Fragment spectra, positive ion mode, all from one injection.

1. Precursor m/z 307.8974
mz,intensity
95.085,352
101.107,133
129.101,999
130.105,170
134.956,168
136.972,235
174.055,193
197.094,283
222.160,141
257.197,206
Small ions: 101.107 C5H13N2+. No formula scored well. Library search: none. RT 388 s.

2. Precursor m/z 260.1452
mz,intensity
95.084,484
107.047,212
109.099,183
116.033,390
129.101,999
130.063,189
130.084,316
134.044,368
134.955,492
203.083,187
Small ions: 116.033 C4H6NO3+. No formula scored well. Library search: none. RT 393 s.

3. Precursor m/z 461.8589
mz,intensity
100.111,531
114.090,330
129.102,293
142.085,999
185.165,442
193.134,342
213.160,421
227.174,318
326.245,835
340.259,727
Small ions: 100.111 C6H14N+. No formula scored well. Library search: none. RT 404 s.

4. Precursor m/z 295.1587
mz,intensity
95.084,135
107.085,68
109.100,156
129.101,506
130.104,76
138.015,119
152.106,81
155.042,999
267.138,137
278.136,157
C13H24N2NaO4+; most likely C13H24N2O4 as [M+Na]+. No structure assigned. Class: Carboxylic acids and derivatives. This ion alone may not settle the call. RT 407 s.
Peaks:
- 107.085 C8H11+ loss of C5H13N2NaO4
- 109.100 C8H13+ loss of C5H11N2NaO4
- 138.015 C4H5NNaO3+ loss of C9H19NO
- 152.106 C9H14NO+ loss of C4H10NNaO3
- 155.042 C4H8N2NaO3+ loss of C9H16O
- 278.136 C13H21NNaO4+ loss of NH3

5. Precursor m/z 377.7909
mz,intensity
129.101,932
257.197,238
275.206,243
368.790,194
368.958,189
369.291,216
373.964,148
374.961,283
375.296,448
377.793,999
No formula scored well. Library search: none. RT 421 s.

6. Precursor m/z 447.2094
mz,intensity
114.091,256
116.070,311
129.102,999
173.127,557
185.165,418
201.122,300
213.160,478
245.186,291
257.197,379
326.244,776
Small ions: 116.070 C5H10NO2+. No formula scored well. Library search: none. RT 423 s.

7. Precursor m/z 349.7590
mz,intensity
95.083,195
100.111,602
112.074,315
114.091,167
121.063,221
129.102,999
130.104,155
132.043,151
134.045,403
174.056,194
Small ions: 100.111 C6H14N+. No formula scored well. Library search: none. RT 426 s.

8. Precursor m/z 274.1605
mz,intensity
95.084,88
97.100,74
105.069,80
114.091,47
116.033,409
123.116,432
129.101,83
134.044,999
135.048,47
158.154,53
C13H24NO5+; most likely C13H23NO5 as [M+H]+. No structure assigned. Class: Carboxylic acids and derivatives. RT 431 s.
Peaks:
- 95.084 C7H11+ loss of C6H13NO5
- 97.100 C7H13+ loss of C6H11NO5
- 105.069 C8H9+ loss of C5H15NO5
- 114.091 C6H12NO+ loss of C7H12O4
- 116.033 C4H6NO3+ loss of C9H18O2
- 123.116 C9H15+ loss of C4H9NO5
- 134.044 C4H8NO4+ loss of C9H16O
- 158.154 C9H20NO+ loss of C4H4O4
Ranked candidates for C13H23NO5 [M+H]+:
- Asp-C9:0, CCCCCCCCC(=O)NC(CC(=O)O)C(=O)O (in silico) (0.11)
- not listed (0.89)

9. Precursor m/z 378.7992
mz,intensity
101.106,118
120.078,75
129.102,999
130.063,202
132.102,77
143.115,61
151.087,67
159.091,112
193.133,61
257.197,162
Small ions: 101.106 C5H13N2+. No formula scored well. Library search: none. RT 442 s.

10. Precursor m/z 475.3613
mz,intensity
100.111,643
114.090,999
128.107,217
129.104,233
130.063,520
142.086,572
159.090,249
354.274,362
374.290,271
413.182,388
Small ions: 100.111 C6H14N+. No formula scored well. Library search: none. RT 447 s.

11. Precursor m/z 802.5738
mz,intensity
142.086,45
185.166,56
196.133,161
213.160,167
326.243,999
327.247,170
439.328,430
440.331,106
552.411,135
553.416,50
Ion formula probably C43H76N7O7+. Class: Carboxylic acids and derivatives. RT 455 s.
Peaks:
- 142.086 C7H12NO2+
- 185.166 C10H21N2O+
- 196.133 C11H18NO2+
- 213.160 C11H21N2O2+

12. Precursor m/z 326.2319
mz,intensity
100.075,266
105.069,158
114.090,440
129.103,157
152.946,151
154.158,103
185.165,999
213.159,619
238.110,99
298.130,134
Small ions: 154.158 C10H20N+. No formula scored well. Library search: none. RT 462 s.

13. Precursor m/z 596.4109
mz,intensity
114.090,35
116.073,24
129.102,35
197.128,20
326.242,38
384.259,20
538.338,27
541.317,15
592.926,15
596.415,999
C32H55N5NaO4+; most likely C32H55N5O4 as [M+Na]+. No structure assigned. Class: Carboxylic acids and derivatives. This ion alone may not settle the call. RT 462 s.
Peaks:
- 114.090 C6H12NO+
- 538.338 C28H45N5NaO4+ loss of C4H10
- 596.415 C32H55N5NaO4+ (precursor)

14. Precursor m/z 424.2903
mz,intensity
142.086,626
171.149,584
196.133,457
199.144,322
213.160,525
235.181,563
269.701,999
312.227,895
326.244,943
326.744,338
No formula scored well. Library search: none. RT 502 s.

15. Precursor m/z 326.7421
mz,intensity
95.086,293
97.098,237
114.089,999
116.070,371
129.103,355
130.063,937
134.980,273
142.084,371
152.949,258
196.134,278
Small ions: 116.070 C5H10NO2+, 95.086 C7H11+. No formula scored well. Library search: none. RT 506 s.

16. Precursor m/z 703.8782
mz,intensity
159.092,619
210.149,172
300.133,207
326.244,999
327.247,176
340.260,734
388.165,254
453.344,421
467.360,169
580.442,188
No formula scored well. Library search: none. RT 519 s.

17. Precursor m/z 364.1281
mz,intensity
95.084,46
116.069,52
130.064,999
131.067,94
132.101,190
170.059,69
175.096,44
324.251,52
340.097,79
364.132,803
Small ions: 116.069 C5H10NO2+. Ranked ion formulas (unconfirmed): C20H18N3O4+ (76% of fragment height). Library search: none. RT 522 s.

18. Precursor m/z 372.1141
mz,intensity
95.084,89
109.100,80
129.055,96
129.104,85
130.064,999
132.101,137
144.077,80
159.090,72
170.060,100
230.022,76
No formula scored well. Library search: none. RT 523 s.

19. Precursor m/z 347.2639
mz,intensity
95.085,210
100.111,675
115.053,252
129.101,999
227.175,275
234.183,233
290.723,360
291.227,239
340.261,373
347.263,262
Small ions: 100.111 C6H14N+. No formula scored well. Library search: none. RT 539 s.

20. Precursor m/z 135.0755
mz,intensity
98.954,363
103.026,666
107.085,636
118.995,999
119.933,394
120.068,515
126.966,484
Ion formula probably C4H11N2O3+. Much of the strong signal is not assigned to this ion. RT 547 s.

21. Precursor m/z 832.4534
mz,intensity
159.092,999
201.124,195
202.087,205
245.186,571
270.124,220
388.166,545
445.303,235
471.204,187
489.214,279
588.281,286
Ion formula probably C44H62N7O9+. RT 566 s.
Peaks:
- 159.092 C10H11N2+
- 201.124 C9H17N2O3+

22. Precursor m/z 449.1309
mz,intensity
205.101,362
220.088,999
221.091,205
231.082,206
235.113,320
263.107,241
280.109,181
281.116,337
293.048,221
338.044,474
Likely metal adduct ion. RT 575 s.

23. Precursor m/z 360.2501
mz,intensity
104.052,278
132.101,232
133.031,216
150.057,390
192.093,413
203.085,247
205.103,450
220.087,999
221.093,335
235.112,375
The ion is C22H34NO3+. This ion alone may not settle the call. Much of the strong signal is not assigned to this ion. RT 583 s.

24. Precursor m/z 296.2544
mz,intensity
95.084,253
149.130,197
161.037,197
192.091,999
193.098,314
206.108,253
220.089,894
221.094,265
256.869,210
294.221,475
No formula scored well. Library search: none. RT 591 s.

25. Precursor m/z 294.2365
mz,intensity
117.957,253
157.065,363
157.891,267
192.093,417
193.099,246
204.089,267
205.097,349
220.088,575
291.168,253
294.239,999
Ion formula probably C16H33NNaO2+. This ion alone may not settle the call. Much of the strong signal is not assigned to this ion. RT 623 s.

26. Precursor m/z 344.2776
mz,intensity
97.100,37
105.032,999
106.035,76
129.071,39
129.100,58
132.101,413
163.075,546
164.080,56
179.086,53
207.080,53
Ion formula probably C19H38NO4+. RT 626 s.
Peaks:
- 105.032 C7H5O+
- 132.101 C6H14NO2+
- 163.075 C10H11O2+ loss of C9H27NO2

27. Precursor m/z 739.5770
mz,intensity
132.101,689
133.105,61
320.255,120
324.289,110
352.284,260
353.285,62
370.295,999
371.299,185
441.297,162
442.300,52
Ion formula probably C42H79N2O8+. RT 647 s.
Peaks:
- 132.101 C6H14NO2+
- 320.255 C20H34NO2+
- 324.289 C20H38NO2+
- 352.284 C21H38NO3+
- 370.295 C21H40NO4+
- 441.297 C23H41N2O6+

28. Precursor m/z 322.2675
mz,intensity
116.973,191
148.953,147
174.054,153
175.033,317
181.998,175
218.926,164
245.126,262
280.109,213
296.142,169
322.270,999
The ion is C18H37NNaO2+. This ion alone may not settle the call. Much of the strong signal is not assigned to this ion. RT 702 s.

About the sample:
Sample origin: Photorhabdus or Xenorhabdus
Instrument: impact
Preparation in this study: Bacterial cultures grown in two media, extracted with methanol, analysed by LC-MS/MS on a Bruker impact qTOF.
Extract: methanol
Method: Bruker impact qTOF LC-MS/MS
Material: bacterial culture extract
Title: PhotoXeno Thai screen
Tags: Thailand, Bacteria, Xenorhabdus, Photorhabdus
